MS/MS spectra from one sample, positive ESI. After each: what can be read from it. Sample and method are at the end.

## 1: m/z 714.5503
134.0960 38
158.0808 43 C7H12NO3+
175.1419 51
186.1200 38
233.2274 46
250.2535 90
262.2520 999 C18H32N+
263.2556 126
264.2625 38
264.2753 37
272.2574 55 C16H34NO2+
280.2631 200 C18H34NO+
281.2611 39
413.2809 42
414.2927 90
415.3027 75 C23H43O6+
504.4717 60
516.4802 187
517.4786 84 C31H65O5+ (loss of C9H11NO4)
534.4849 373 C34H64NO3+ (loss of C6H12O6)
535.4806 76
552.5095 37
696.5371 539 C40H74NO8+ (loss of H2O)
697.5396 234
698.5532 61
711.5285 58
712.4493 71
712.5293 37
What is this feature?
Tentatively the lipid HexCer 34:2;O3 (C40H75NO9, [M+H]+). RT 8.5 min.

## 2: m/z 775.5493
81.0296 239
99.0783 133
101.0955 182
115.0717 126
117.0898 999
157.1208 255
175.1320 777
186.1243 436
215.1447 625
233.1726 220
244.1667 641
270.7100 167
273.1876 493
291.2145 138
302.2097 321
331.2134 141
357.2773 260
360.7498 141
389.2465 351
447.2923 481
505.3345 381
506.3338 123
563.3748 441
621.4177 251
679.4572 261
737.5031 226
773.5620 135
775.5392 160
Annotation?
Unassigned. RT 8.6 min.

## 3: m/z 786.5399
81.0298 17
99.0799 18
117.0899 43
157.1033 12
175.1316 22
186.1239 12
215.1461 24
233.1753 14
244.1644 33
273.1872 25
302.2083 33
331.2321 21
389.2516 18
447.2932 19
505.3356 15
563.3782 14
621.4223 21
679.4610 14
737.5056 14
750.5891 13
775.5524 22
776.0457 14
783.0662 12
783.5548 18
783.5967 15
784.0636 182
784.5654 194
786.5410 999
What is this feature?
Tentative composition C44H78NNaO7P+. Another ion of the same compound would help confirm this. RT 8.6 min.

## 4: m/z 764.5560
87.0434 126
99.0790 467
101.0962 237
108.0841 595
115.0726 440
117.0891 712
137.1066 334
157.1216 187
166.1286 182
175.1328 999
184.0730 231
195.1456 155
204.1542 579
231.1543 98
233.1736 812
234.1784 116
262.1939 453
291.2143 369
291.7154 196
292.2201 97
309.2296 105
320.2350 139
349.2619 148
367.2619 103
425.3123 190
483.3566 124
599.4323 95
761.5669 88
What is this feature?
Tentative composition C44H79NO7P+. A better scan would help confirm this. RT 8.6 min.

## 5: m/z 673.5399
95.0849 55 C7H11+
108.0494 61
147.1143 58
149.1309 82 C11H17+
165.1254 61
175.1489 100
185.1328 70
261.1860 102
263.1930 62
263.2333 123
264.2345 100
281.2464 350 C18H33O2+
283.2675 72
299.2599 67
311.2746 86
339.2718 58
355.2611 144 C24H35O2+
356.2619 63
357.2755 999 C24H37O2+
358.2835 205 C24H38O2+•
359.2781 57
365.1281 105
373.2747 79
375.2802 65
376.2988 54
670.4603 54
671.4401 60
671.4918 272
Annotation?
[M+H]+ of C42H72O6; probably CCCCCCCCC=CCCCCCCCC(=O)OC1CCC2(C)C(C1)CC(O)C1C2CC(O)C2(C)C(C(C)CCC(=O)O)CCC12 or a near isomer. Class: Steroids and steroid derivatives. RT 8.6 min.

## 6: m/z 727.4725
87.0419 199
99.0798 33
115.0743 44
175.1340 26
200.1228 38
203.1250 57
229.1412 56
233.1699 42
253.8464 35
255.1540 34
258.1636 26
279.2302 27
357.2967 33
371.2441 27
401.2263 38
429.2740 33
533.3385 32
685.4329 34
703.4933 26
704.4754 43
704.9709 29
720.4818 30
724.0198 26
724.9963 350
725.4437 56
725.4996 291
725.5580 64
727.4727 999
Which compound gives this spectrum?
No annotation. RT 8.6 min.

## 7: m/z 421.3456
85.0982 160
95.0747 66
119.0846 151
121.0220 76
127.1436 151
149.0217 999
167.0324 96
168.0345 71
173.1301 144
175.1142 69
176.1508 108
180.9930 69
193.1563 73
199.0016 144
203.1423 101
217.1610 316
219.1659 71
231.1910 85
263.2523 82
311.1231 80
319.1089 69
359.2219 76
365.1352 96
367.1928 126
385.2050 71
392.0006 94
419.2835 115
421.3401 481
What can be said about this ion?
Tentative composition C30H45O+. A better scan would help confirm this. Some main peaks are unassigned, so the spectrum may be mixed. RT 8.6 min.

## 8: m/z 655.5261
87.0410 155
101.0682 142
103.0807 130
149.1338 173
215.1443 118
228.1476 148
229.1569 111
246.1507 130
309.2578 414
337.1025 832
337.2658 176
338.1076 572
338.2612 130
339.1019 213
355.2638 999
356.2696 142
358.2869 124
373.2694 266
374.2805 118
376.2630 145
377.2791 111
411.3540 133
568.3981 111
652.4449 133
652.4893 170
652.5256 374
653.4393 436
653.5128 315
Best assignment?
The ion is C42H71O5+. A better scan would help confirm this. RT 8.7 min.

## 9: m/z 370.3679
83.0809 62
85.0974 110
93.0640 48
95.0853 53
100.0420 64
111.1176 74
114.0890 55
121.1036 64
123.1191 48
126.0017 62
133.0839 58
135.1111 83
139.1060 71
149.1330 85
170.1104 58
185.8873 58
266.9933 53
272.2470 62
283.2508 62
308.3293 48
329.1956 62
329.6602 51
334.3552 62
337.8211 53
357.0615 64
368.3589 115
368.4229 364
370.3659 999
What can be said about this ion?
Tentative composition C23H48NO2+. RT 8.7 min.

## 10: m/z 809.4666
81.0283 46
81.0689 31 C6H9+
99.0770 38
117.0899 216 C6H13O2+
137.1063 48
159.1316 33
175.1328 104 C9H19O3+
186.1245 49
215.1504 35
233.1738 67 C12H25O4+
291.2164 43 C15H31O5+
309.1962 40
313.1991 51 C17H29O5+
365.1390 46
447.2915 52 C23H43O8+
477.2185 35
533.2773 71 C22H45O14+
563.3655 30
636.3470 54 C34H52O11+•
737.4949 36
753.4042 58 C39H61O14+ (loss of C4H8)
785.5349 33
806.5148 40
806.5872 52
807.4520 39
807.5151 51
807.5674 43
809.4658 999 precursor
What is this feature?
Tentative composition C43H69O14+. RT 8.7 min.

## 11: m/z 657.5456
135.1099 24
147.1138 39
149.1319 39
175.1484 39
201.1637 41 C15H21+
215.1775 24
247.1667 34
249.1868 36
261.1865 23
265.2527 62
283.2625 314 C18H35O2+
284.2672 101
357.2785 999 C24H37O2+
358.2822 253
359.2862 36
655.4036 23
655.4875 150
Annotation?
C42H73O5+; most likely C42H72O5 as [M+H]+. No structure assigned. Class: Steroids and steroid derivatives. A better scan would help confirm this. RT 8.7 min.
Chance of each structure for C42H72O5 [M+H]+: CCCCCCCCC=CCCCCCCCC(=O)OC1CCC2(C)C(CCC3C2CC(O)C2(C)C(C(C)CCC(=O)O)CCC32)C1 23%; CCCCCCCCC=CCCCCCCCC(=O)OC1CCC2(C)C(C1)CC(O)C1C2CCC2(C)C(C(C)CCC(=O)O)CCC12 (in silico) 6%; CCCCCCCCC=CCCCCCCCC(=O)OC1CC2CC(O)CCC2(C)C2CCC3(C)C(C(C)CCC(=O)O)CCC3C12 3%; something else 68%

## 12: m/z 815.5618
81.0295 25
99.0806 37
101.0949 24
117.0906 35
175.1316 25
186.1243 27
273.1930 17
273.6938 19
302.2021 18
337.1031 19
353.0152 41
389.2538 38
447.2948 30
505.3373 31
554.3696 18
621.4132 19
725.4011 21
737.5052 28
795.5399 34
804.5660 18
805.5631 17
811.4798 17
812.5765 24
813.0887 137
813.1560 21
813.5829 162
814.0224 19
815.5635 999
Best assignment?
Tentative composition C42H82NNaO10P+. What was isolated is the M+1 isotope of that ion. RT 8.7 min.

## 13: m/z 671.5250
101.0729 74
121.1002 73 C9H13+
125.0873 80
133.1028 90
149.1316 128 C11H17+
161.1317 74 C12H17+
207.1765 73
247.1727 101
253.2533 80
279.2317 138 C18H31O2+
281.2524 86
297.2176 98
299.2573 502 C18H35O3+
301.2564 77
309.2565 248 C23H33+
310.2637 76
326.2012 136 C25H26+•
337.2517 306 C24H33O+
338.2576 114
355.2643 999
356.2647 196
357.2768 289 C24H37O2+
373.2697 411 C24H37O3+
374.2715 178
668.5786 74
669.4370 217
669.4711 168
669.9266 215
What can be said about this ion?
The ion is C42H71O6+. Class: Steroids and steroid derivatives. RT 8.7 min.

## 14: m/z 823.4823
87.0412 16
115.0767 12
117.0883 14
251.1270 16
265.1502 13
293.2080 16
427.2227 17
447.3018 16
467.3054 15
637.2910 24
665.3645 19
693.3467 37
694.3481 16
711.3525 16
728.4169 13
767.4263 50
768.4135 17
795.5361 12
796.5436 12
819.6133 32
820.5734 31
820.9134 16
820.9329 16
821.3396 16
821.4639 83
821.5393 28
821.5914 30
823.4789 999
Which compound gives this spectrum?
Tentative composition C42H72NaO14+. A better scan would help confirm this. RT 8.8 min.

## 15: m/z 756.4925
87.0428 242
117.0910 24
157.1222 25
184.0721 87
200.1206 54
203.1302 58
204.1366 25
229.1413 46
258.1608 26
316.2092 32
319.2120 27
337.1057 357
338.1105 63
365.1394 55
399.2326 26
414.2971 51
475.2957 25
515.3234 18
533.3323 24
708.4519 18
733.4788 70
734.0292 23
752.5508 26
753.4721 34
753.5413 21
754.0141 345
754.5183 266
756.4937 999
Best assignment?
Low-mass fragments fit 157.1222 C9H17O2+, 117.0910 C6H13O2+, 87.0428 C4H7O2+. RT 8.8 min.

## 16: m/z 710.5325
117.0911 34
133.0988 33
135.1145 34
149.1315 42 C11H17+
158.0813 82 C7H12NO3+
159.1141 48
175.1498 57
177.1264 58 C12H17O+
201.1647 50
211.1530 35
215.1807 36
225.1620 52 C17H21+
229.1947 32
321.2591 62
339.2680 155 C24H35O+
340.2675 35
357.2778 133 C24H37O2+
358.2815 40
365.1375 275 C22H21O5+
366.1422 55
414.3000 999 C26H40NO3+
415.3018 279
432.3105 47 C26H42NO4+
694.5408 33
707.4774 61
707.5098 80
707.5379 98
708.5391 55
Annotation?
Tentative composition C44H72NO6+. RT 8.8 min.
Chance of each structure for C44H71NO6 [M+H]+: CCC=CCC=CCC=CCCCCCCCC(=O)OC1CCC2(C)C(CCC3C2CC(O)C2(C)C(C(C)CCC(=O)NCC(=O)O)CCC32)C1 29%; something else 71%

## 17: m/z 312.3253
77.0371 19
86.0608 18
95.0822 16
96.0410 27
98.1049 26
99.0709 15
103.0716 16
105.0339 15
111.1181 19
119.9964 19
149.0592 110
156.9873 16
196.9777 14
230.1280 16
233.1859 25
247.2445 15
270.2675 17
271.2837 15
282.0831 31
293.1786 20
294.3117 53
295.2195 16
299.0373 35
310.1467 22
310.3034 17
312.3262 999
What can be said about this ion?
Tentative composition C20H42NO+. A better scan would help confirm this. RT 8.8 min.

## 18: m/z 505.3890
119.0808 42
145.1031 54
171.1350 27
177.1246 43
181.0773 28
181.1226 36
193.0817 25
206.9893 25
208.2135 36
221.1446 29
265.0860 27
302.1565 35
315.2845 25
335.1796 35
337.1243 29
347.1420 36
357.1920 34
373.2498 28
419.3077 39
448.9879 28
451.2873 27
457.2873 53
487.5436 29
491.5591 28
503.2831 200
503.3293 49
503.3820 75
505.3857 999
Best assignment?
Low-mass fragments fit 119.0808 C4H11N2O2+. RT 8.8 min.

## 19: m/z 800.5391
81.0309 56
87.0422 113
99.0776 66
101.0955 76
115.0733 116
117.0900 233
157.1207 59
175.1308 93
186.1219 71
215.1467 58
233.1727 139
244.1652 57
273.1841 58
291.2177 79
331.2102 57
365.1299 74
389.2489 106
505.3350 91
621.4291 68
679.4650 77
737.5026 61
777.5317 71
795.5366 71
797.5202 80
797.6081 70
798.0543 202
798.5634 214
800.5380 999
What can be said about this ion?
Tentative composition C43H79NO10P+. A better scan would help confirm this. RT 8.9 min.

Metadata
Sample origin: Homo sapiens
Instrument: maXis
Material: feces
Data set: Danone fermentation study
MassIVE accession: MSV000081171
